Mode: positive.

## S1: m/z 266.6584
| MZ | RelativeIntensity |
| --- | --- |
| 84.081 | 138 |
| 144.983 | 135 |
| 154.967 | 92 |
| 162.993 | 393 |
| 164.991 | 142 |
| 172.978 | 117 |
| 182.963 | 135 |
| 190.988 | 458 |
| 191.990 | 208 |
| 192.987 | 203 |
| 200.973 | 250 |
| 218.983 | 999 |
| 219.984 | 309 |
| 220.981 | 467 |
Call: Likely inorganic or metal-containing ion. Confidence 0.80. Eluted at 12 s.

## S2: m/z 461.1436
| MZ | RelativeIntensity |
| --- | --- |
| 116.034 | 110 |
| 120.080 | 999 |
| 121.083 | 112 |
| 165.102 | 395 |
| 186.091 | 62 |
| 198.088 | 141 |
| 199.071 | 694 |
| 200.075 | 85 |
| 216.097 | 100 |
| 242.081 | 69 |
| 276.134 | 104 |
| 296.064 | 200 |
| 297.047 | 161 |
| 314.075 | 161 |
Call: Formula candidates: C24H21N4O6+ (100% of fragment height); C21H25N4O6S+ (100% of fragment height). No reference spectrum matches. Eluted at 24 s.

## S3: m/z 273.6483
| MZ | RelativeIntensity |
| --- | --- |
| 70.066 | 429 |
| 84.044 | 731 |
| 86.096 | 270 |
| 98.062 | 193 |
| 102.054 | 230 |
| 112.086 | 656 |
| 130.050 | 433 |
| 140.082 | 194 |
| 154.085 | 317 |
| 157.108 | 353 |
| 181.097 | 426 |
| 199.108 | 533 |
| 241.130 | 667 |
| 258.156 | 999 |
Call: Fragments with one fitting formula: 70.066 C4H8N+. Often a marker: 70.066 (proline immonium); isomers are possible. No confident formula. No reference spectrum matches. Eluted at 28 s.

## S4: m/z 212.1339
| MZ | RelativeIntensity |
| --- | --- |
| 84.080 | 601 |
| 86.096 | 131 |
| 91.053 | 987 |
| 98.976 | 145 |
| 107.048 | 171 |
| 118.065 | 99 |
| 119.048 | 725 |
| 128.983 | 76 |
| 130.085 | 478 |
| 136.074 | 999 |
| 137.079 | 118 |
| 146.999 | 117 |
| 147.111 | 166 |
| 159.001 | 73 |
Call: No confident formula. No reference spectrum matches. Eluted at 29 s.

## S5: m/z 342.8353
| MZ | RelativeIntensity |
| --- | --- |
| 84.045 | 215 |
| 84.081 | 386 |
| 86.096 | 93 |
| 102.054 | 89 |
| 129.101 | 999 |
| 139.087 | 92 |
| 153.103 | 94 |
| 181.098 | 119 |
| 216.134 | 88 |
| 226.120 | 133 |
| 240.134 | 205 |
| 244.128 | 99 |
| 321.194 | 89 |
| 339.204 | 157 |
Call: Fragments with one fitting formula: 102.054 C4H8NO2+, 86.096 C5H12N+, 84.081 C5H10N+, 84.045 C4H6NO+. Often a marker: 84.081 (lysine or pipecolate immonium), 84.045 (glutamate or glutamine fragment); isomers are possible. No confident formula. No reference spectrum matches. Eluted at 55 s.

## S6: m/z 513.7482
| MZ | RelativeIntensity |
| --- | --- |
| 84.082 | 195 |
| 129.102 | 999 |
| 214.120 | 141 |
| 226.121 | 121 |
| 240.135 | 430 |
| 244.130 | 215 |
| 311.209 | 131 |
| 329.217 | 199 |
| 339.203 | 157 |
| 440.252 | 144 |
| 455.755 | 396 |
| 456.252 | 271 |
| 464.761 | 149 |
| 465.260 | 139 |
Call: Fragments with one fitting formula: 84.082 C5H10N+. Often a marker: 84.082 (lysine or pipecolate immonium); isomers are possible. No confident formula. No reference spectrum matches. Eluted at 56 s.

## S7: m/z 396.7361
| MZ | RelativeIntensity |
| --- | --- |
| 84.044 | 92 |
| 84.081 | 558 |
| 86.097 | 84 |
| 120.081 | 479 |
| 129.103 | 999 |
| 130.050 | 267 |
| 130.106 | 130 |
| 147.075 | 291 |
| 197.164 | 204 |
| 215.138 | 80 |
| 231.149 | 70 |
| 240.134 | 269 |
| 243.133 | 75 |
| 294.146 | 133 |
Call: Fragments with one fitting formula: 86.097 C5H12N+, 84.081 C5H10N+, 84.044 C4H6NO+. Often a marker: 84.081 (lysine or pipecolate immonium); isomers are possible. No confident formula. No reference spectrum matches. Eluted at 64 s.

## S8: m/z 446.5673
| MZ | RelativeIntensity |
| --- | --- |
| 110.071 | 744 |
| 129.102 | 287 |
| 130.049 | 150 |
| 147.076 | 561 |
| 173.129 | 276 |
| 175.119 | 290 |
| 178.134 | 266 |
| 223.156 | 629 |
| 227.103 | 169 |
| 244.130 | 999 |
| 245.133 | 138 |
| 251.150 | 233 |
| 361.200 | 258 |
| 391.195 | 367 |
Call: No confident formula. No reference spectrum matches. Eluted at 66 s.

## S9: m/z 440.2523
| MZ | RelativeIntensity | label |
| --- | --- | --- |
| 70.065 | 126 | C4H8N+ |
| 84.081 | 214 | C5H10N+ |
| 116.070 | 213 | C5H10NO2+ |
| 120.080 | 270 |  |
| 129.102 | 379 |  |
| 169.133 | 999 | C9H17N2O+ |
| 170.137 | 86 |  |
| 197.129 | 400 | C15H17+ |
| 198.131 | 87 |  |
| 201.125 | 86 | C14H17O+ |
| 217.083 | 69 | C13H13O3+ |
| 227.103 | 712 |  |
| 240.133 | 95 | C11H18N3O3+ |
| 326.173 | 340 |  |
Call: Ion formula probably C20H34N5O6+. The call may need more than this one scan. Confidence 0.64. Eluted at 70 s.

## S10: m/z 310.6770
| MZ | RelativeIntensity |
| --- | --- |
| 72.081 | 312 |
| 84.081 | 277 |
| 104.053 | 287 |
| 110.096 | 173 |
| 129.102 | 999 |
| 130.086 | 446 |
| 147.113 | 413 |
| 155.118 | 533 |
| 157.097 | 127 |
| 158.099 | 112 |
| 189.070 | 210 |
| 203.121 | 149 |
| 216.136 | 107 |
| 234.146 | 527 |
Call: Fragments with one fitting formula: 110.096 C7H12N+, 84.081 C5H10N+, 72.081 C4H10N+. Often a marker: 84.081 (lysine or pipecolate immonium); isomers are possible. No confident formula. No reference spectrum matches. Eluted at 70 s.

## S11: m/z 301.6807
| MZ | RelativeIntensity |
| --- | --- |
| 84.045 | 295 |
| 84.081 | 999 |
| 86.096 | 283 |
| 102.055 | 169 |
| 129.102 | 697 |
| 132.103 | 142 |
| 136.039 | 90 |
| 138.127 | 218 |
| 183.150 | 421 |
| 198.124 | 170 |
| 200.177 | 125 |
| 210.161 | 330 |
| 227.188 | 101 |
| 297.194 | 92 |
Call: Fragments with one fitting formula: 86.096 C5H12N+, 84.081 C5H10N+, 84.045 C4H6NO+. Often a marker: 86.096 (leucine or isoleucine immonium), 84.081 (lysine or pipecolate immonium), 84.045 (glutamate or glutamine fragment); isomers are possible. No confident formula. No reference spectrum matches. Eluted at 80 s.

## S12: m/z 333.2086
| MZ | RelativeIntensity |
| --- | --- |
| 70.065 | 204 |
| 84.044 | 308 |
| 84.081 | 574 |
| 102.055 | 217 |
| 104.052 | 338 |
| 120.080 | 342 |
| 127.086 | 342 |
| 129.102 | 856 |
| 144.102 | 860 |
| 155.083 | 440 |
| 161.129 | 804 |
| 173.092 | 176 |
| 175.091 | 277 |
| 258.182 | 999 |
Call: Fragments with one fitting formula: 102.055 C4H8NO2+, 84.081 C5H10N+, 84.044 C4H6NO+, 70.065 C4H8N+. Often a marker: 84.081 (lysine or pipecolate immonium), 84.044 (glutamate or glutamine fragment), 70.065 (proline immonium); isomers are possible. No confident formula. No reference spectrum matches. Eluted at 84 s.

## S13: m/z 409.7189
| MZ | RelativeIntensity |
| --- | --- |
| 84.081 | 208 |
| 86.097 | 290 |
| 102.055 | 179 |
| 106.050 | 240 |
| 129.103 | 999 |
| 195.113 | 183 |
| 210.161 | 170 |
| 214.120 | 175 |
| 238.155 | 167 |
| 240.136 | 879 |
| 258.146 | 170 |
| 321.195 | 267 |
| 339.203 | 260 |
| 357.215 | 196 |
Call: Fragments with one fitting formula: 102.055 C4H8NO2+, 86.097 C5H12N+, 84.081 C5H10N+. Often a marker: 86.097 (leucine or isoleucine immonium), 84.081 (lysine or pipecolate immonium); isomers are possible. No confident formula. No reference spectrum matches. Eluted at 87 s.

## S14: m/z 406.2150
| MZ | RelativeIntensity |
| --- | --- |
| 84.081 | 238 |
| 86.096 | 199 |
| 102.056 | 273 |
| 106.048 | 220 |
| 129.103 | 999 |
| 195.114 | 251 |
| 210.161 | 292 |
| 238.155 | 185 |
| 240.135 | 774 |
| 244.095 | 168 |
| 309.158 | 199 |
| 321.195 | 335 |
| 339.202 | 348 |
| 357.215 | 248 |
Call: Fragments with one fitting formula: 106.048 C3H8NO3+, 86.096 C5H12N+, 84.081 C5H10N+. Often a marker: 86.096 (leucine or isoleucine immonium), 84.081 (lysine or pipecolate immonium); isomers are possible. Formula candidates: C21H32N3O3S+ (91% of fragment height). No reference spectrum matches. Eluted at 87 s.

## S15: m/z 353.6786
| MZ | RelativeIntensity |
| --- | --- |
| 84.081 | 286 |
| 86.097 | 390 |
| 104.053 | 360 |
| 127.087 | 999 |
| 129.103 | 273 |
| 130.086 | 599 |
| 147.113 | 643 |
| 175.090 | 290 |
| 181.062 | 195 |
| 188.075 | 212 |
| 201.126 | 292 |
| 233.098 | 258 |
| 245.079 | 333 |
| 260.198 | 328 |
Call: Fragments with one fitting formula: 86.097 C5H12N+, 84.081 C5H10N+. Often a marker: 86.097 (leucine or isoleucine immonium), 84.081 (lysine or pipecolate immonium); isomers are possible. No confident formula. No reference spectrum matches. Eluted at 100 s.

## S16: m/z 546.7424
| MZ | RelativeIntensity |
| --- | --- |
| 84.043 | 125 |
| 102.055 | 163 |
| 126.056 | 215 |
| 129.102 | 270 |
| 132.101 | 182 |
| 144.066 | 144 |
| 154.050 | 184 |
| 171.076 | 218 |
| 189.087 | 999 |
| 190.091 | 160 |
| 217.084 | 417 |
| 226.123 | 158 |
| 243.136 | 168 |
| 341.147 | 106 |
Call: Fragments with one fitting formula: 126.056 C6H8NO2+, 102.055 C4H8NO2+. No confident formula. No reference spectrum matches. Eluted at 102 s.

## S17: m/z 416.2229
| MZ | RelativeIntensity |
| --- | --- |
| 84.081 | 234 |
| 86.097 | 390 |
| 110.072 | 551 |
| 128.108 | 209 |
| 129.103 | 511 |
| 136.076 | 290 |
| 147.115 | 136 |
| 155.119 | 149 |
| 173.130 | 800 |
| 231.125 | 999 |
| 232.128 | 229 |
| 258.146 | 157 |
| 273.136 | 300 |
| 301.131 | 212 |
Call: Fragments with one fitting formula: 86.097 C5H12N+, 84.081 C5H10N+. Often a marker: 86.097 (leucine or isoleucine immonium), 84.081 (lysine or pipecolate immonium); isomers are possible. No confident formula. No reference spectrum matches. Eluted at 105 s.

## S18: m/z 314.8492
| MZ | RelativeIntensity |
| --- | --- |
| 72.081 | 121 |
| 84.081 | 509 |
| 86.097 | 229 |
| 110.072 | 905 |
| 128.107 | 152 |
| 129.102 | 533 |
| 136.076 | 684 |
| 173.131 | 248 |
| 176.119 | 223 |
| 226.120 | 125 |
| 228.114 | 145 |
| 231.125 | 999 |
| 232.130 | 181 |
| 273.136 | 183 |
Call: Fragments with one fitting formula: 86.097 C5H12N+, 84.081 C5H10N+, 72.081 C4H10N+. Often a marker: 86.097 (leucine or isoleucine immonium), 84.081 (lysine or pipecolate immonium); isomers are possible. No confident formula. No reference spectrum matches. Eluted at 106 s.

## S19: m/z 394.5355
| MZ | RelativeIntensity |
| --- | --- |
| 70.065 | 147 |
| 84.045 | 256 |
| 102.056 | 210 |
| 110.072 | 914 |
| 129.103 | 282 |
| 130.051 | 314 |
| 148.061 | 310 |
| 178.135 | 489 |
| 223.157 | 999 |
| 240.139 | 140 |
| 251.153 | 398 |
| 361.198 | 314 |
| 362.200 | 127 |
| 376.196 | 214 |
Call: Fragments with one fitting formula: 84.045 C4H6NO+, 70.065 C4H8N+. Often a marker: 84.045 (glutamate or glutamine fragment); isomers are possible. No confident formula. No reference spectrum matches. Eluted at 110 s.

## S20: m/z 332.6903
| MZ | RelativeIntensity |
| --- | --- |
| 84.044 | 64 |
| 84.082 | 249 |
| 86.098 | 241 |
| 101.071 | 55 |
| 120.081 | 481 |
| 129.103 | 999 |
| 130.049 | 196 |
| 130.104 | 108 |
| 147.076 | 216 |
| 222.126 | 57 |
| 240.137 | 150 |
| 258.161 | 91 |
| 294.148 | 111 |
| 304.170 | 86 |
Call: Fragments with one fitting formula: 101.071 C4H9N2O+, 86.098 C5H12N+, 84.082 C5H10N+, 84.044 C4H6NO+. Often a marker: 86.098 (leucine or isoleucine immonium), 84.082 (lysine or pipecolate immonium); isomers are possible. No confident formula. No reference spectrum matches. Eluted at 110 s.

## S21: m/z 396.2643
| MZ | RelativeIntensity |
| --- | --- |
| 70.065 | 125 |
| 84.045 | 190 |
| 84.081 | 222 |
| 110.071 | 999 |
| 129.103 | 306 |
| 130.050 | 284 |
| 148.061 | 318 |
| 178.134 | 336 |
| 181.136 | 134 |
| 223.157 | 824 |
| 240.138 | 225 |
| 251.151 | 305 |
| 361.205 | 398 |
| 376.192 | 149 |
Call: Fragments with one fitting formula: 84.081 C5H10N+, 84.045 C4H6NO+, 70.065 C4H8N+. Often a marker: 84.081 (lysine or pipecolate immonium), 84.045 (glutamate or glutamine fragment); isomers are possible. No confident formula. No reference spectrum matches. Eluted at 114 s.

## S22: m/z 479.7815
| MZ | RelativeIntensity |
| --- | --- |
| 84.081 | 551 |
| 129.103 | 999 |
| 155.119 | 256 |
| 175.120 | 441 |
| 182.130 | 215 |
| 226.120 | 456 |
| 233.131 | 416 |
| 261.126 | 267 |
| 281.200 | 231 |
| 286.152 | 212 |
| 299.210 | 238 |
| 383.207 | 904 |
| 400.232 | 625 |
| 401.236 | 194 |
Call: Fragments with one fitting formula: 84.081 C5H10N+. Often a marker: 84.081 (lysine or pipecolate immonium); isomers are possible. No confident formula. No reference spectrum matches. Eluted at 115 s.

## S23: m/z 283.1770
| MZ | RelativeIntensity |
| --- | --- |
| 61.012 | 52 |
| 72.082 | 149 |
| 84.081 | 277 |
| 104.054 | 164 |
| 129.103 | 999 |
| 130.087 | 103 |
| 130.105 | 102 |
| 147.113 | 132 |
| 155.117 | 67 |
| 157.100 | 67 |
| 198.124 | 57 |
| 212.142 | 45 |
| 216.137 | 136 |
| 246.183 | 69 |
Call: Fragments with one fitting formula: 157.100 C12H13+, 130.087 C6H12NO2+, 84.081 C5H10N+. Often a marker: 84.081 (lysine or pipecolate immonium); isomers are possible. Formula candidates: C18H23N2O+ (48% of fragment height). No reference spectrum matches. Eluted at 119 s.

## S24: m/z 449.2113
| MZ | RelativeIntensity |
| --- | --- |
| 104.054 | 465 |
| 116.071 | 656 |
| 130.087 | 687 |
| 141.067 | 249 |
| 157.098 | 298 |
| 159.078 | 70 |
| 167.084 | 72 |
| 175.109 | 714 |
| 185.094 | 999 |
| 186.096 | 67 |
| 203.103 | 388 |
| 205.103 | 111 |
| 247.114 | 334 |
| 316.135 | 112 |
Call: Fragments with one fitting formula: 130.087 C6H12NO2+, 116.071 C5H10NO2+. No confident formula. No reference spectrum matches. Eluted at 124 s.

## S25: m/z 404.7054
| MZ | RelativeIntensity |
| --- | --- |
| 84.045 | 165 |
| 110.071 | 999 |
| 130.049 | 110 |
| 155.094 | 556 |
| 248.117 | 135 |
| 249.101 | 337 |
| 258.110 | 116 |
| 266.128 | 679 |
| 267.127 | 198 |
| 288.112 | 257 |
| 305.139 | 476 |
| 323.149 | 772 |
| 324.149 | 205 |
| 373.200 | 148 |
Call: Fragments with one fitting formula: 84.045 C4H6NO+. Often a marker: 84.045 (glutamate or glutamine fragment); isomers are possible. No confident formula. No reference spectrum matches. Eluted at 125 s.

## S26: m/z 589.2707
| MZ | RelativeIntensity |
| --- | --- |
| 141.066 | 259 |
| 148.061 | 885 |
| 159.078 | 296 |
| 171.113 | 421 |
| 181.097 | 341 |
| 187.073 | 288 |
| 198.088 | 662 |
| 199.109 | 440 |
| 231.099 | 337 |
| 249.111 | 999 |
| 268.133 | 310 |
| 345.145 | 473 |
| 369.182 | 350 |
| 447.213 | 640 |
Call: No confident formula. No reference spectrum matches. Eluted at 129 s.

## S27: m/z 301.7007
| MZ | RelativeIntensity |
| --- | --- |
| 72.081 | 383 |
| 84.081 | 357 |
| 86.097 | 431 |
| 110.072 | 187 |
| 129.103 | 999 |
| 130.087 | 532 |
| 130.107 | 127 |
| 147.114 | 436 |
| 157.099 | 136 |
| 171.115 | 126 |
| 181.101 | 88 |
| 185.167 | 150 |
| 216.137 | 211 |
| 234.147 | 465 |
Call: Fragments with one fitting formula: 86.097 C5H12N+, 84.081 C5H10N+, 72.081 C4H10N+. Often a marker: 86.097 (leucine or isoleucine immonium), 84.081 (lysine or pipecolate immonium); isomers are possible. No confident formula. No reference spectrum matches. Eluted at 134 s.

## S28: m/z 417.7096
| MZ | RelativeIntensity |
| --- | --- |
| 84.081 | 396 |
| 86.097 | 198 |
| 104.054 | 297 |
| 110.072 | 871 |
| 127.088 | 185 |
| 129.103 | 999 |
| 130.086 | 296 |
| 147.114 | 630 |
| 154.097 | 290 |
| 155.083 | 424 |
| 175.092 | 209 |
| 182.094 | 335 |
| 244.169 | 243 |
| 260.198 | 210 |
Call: Fragments with one fitting formula: 86.097 C5H12N+, 84.081 C5H10N+. Often a marker: 86.097 (leucine or isoleucine immonium), 84.081 (lysine or pipecolate immonium); isomers are possible. No confident formula. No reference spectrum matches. Eluted at 135 s.

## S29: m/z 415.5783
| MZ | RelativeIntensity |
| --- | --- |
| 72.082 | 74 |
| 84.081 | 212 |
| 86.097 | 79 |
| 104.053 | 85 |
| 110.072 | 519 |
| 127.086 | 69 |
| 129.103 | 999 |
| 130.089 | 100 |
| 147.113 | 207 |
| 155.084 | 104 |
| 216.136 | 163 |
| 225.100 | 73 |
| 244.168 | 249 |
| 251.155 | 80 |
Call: Fragments with one fitting formula: 86.097 C5H12N+, 84.081 C5H10N+. Often a marker: 84.081 (lysine or pipecolate immonium); isomers are possible. No confident formula. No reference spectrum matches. Eluted at 136 s.

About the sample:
Source: Mus musculus
Acquired on: impact
Method: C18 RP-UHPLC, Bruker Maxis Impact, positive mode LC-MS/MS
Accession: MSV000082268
